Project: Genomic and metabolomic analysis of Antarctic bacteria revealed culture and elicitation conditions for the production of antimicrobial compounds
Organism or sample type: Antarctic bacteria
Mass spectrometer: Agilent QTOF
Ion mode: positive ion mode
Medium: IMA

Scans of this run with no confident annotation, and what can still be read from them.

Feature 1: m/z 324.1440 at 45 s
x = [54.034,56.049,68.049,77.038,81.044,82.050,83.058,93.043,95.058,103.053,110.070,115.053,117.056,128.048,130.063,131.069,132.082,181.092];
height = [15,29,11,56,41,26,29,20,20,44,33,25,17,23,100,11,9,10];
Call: Fragments with one fitting formula: 56.049 C3H6N+, 54.034 C3H4N+.

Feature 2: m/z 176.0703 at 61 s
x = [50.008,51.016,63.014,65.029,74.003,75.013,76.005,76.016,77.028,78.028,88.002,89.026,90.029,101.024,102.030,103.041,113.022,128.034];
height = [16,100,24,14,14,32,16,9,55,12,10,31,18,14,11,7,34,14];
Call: Ion formula C10H10NO2+; adduct and structure open. This scan alone may not settle the call. Much of the strong signal is not assigned to this ion.

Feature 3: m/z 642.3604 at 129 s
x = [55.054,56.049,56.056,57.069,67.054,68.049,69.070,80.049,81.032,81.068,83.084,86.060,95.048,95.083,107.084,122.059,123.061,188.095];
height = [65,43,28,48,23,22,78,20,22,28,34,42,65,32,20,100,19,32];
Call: Fragments with one fitting formula: 86.060 C4H8NO+, 83.084 C6H11+, 80.049 C5H6N+, 69.070 C5H9+, 67.054 C5H7+, 57.069 C4H9+, 56.049 C3H6N+, 55.054 C4H7+.

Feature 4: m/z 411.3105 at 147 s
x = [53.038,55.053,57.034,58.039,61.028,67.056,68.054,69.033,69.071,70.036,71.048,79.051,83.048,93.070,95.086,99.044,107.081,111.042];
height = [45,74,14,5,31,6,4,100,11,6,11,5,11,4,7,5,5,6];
ion = ["C4H5+","C4H7+","C3H5O+","","C2H5O2+","","","C4H5O+","","","C4H7O+","","C5H7O+","","C7H11+","C5H7O2+","","C6H7O2+"]
Call: Ion formula probably C24H43O5+.
